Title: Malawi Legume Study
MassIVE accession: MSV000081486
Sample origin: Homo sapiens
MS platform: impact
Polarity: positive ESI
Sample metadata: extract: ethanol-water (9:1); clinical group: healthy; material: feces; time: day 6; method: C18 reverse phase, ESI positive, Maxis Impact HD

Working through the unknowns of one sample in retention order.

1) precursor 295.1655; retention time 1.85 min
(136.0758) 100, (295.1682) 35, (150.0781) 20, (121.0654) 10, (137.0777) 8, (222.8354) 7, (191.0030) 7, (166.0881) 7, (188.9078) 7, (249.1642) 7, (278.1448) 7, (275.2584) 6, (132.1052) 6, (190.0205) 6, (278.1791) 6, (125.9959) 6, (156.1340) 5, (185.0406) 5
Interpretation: [M+H]+ of C15H22N2O4; a weak lead is H-Tyr-Leu-OH, CC(C)CC(NC(=O)C(N)Cc1ccc(O)cc1)C(=O)O or something close to it.
Peak formulas, by exact mass: 121.0654 = C8H9O+; 136.0758 = C8H10NO+; 295.1682 = C15H23N2O4+ (precursor)

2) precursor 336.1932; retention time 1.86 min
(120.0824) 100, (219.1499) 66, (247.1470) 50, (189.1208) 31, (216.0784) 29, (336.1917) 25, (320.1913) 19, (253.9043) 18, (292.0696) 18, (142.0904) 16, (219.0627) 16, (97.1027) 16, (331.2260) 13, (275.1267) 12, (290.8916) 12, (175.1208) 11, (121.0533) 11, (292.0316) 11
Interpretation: Ion formula probably C17H26N3O4+. A better scan would help confirm this. Much of the strong signal is not assigned to this ion.

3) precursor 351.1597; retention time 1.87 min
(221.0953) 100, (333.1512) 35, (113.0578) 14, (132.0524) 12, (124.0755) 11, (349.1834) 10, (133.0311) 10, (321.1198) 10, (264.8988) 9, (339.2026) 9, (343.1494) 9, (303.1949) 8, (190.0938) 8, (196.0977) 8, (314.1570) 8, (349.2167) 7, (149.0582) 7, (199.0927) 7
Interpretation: Ion formula probably C22H23O4+.
Peak formulas, by exact mass: 149.0582 = C9H9O2+; 221.0953 = C16H13O+

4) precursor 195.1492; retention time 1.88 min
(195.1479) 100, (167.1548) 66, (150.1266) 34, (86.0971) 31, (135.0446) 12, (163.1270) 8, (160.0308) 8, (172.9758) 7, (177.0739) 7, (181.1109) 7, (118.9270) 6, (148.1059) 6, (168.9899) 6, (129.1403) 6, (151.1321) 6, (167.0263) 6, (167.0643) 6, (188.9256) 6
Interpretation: Ion formula probably C11H19N2O+.
Peak formulas, by exact mass: 86.0971 = C5H12N+; 150.1266 = C10H16N+; 167.1548 = C10H19N2+; 195.1479 = C11H19N2O+ (precursor)

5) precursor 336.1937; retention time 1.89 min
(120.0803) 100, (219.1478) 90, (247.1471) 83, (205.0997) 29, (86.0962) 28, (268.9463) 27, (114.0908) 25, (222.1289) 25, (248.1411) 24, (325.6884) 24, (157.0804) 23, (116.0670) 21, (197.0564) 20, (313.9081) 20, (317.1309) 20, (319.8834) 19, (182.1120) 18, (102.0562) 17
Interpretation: Ion formula probably C17H26N3O4+. A better scan would help confirm this.
Ranked candidates for C17H25N3O4 [M+H]+: Phe-Val-Ala, CC(NC(=O)C(NC(=O)C(N)Cc1ccccc1)C(C)C)C(=O)O (12%); not listed (88%)
Peak formulas, by exact mass: 86.0962 = C5H12N+; 114.0908 = C6H12NO+; 120.0803 = C8H10N+; 182.1120 = C5H16N3O4+; 197.0564 = C8H9N2O4+; 205.0997 = C16H13+; 219.1478 = C13H19N2O+; 222.1289 = C16H16N+

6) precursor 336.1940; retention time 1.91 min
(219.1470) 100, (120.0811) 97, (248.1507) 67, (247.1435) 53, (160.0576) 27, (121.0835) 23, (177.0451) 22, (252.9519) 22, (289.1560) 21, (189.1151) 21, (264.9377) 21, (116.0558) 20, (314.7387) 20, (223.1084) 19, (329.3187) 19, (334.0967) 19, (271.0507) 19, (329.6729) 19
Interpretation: Ion formula probably C17H26N3O4+. A better scan would help confirm this.

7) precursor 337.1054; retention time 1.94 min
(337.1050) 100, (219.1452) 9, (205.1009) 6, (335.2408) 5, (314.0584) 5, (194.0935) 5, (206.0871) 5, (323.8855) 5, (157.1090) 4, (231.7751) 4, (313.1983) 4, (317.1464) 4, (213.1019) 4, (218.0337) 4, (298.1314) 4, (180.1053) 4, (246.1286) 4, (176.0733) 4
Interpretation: Ion formula probably C18H18NaO5+. Another ion of the same compound would help confirm this.

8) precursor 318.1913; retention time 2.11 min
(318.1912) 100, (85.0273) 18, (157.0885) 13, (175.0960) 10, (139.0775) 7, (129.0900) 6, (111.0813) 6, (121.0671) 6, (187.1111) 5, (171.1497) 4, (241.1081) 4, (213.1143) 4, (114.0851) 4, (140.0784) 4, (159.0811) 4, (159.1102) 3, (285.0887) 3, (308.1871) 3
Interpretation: Tentatively the lipid CAR 8:1;O2 (C15H27NO6, [M+H]+).
Peak formulas, by exact mass: 85.0273 = C4H5O2+; 111.0813 = C7H11O+; 129.0900 = C7H13O2+; 159.0811 = C11H11O+; 175.0960 = C8H15O4+; 187.1111 = C13H15O+; 241.1081 = C12H17O5+; 318.1912 = C15H28NO6+ (precursor)

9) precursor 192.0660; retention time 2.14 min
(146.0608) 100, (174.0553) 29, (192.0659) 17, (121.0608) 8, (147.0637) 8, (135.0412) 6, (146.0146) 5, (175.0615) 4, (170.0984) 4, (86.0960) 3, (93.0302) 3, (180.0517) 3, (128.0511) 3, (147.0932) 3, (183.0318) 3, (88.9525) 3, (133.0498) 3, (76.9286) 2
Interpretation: Tentatively (2-oxo-2,3-dihydro-1H-indol-3-yl)acetic acid, O=C(O)CC1C(O)=Nc2ccccc21 (C10H9NO3, [M+H]+). A better scan would help confirm this.
Ranked candidates for C10H9NO3 [M+H]+: (2-oxo-2,3-dihydro-1H-indol-3-yl)acetic acid, O=C(O)CC1C(O)=Nc2ccccc21 (57%); 5-hydroxyindole-3-acetic acid, O=C(O)Cc1c[nH]c2ccc(O)cc12 (4%); not listed (39%)
Peak formulas, by exact mass: 146.0608 = C9H8NO+; 174.0553 = C10H8NO2+; 192.0659 = C10H10NO3+ (precursor)

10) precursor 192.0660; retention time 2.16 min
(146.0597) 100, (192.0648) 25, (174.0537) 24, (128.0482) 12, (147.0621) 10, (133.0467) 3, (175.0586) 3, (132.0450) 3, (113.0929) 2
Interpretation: Likely (2-oxo-2,3-dihydro-1H-indol-3-yl)acetic acid, O=C(O)CC1C(O)=Nc2ccccc21 (C10H9NO3, [M+H]+).
Ranked candidates for C10H9NO3 [M+H]+: (2-oxo-2,3-dihydro-1H-indol-3-yl)acetic acid, O=C(O)CC1C(O)=Nc2ccccc21 (78%); 4-hydroxy-1,2-dihydroquinoline-2-carboxylic acid, O=C(O)C1C=C(O)c2ccccc2N1 (3%); not listed (19%)
Peak formulas, by exact mass: 128.0482 = C9H6N+; 146.0597 = C9H8NO+; 174.0537 = C10H8NO2+; 192.0648 = C10H10NO3+ (precursor)

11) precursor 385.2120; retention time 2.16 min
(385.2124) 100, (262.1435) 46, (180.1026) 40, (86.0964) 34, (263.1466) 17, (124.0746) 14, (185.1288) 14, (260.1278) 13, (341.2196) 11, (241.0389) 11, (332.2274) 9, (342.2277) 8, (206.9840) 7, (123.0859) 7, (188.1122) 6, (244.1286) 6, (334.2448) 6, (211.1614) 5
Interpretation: Ion formula probably C22H29N2O4+.
Peak formulas, by exact mass: 86.0964 = C5H12N+; 124.0746 = C7H10NO+; 180.1026 = C10H14NO2+; 185.1288 = C9H17N2O2+; 260.1278 = C15H18NO3+; 262.1435 = C15H20NO3+; 341.2196 = C21H29N2O2+; 385.2124 = C22H29N2O4+ (precursor)

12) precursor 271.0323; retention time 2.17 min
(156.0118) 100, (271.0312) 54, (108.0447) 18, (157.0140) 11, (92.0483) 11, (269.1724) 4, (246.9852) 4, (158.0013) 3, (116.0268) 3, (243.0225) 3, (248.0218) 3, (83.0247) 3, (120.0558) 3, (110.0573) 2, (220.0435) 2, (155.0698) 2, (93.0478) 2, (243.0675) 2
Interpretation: Likely sulfamethizole, Cc1nnc(NS(=O)(=O)c2ccc(N)cc2)s1 (C9H10N4O2S2, [M+H]+).
Ranked candidates for C9H10N4O2S2 [M+H]+: sulfamethizole, Cc1nnc(NS(=O)(=O)c2ccc(N)cc2)s1 (90%); not listed (10%)
Peak formulas, by exact mass: 92.0483 = C6H6N+ (*c1ccc(N)cc1); 108.0447 = C6H6NO+; 156.0118 = C6H6NO2S+ (*S(=O)(=O)c1ccc(N)cc1); 271.0312 = C9H11N4O2S2+ (precursor)

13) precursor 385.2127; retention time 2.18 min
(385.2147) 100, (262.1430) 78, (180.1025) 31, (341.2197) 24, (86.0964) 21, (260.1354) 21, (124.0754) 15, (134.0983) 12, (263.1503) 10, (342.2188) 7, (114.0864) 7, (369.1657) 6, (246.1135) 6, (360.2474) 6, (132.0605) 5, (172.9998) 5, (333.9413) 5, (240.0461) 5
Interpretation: Ion formula probably C22H29N2O4+.
Peak formulas, by exact mass: 86.0964 = C5H12N+; 124.0754 = C7H10NO+; 180.1025 = C10H14NO2+; 246.1135 = C14H16NO3+; 262.1430 = C15H20NO3+; 341.2197 = C21H29N2O2+; 385.2147 = C22H29N2O4+ (precursor)

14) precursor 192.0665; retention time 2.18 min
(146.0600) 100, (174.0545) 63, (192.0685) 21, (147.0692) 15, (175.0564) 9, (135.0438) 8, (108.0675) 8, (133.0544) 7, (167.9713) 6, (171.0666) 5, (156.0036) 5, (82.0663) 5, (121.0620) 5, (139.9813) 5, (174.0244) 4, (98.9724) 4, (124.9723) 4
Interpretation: Tentatively (2-oxo-2,3-dihydro-1H-indol-3-yl)acetic acid, O=C(O)CC1C(O)=Nc2ccccc21 (C10H9NO3, [M+H]+). A better scan would help confirm this.
Ranked candidates for C10H9NO3 [M+H]+: (2-oxo-2,3-dihydro-1H-indol-3-yl)acetic acid, O=C(O)CC1C(O)=Nc2ccccc21 (56%); 5-hydroxyindole-3-acetic acid, O=C(O)Cc1c[nH]c2ccc(O)cc12 (4%); not listed (40%)
Peak formulas, by exact mass: 135.0438 = C8H7O2+; 146.0600 = C9H8NO+; 174.0545 = C10H8NO2+

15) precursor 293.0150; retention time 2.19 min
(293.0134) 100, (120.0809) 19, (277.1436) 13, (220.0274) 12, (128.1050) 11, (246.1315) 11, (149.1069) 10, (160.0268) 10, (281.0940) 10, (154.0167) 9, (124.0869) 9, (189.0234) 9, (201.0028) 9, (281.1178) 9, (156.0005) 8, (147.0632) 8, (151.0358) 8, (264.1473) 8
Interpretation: Ion formula probably C9H10N4NaO2S2+. A better scan would help confirm this.
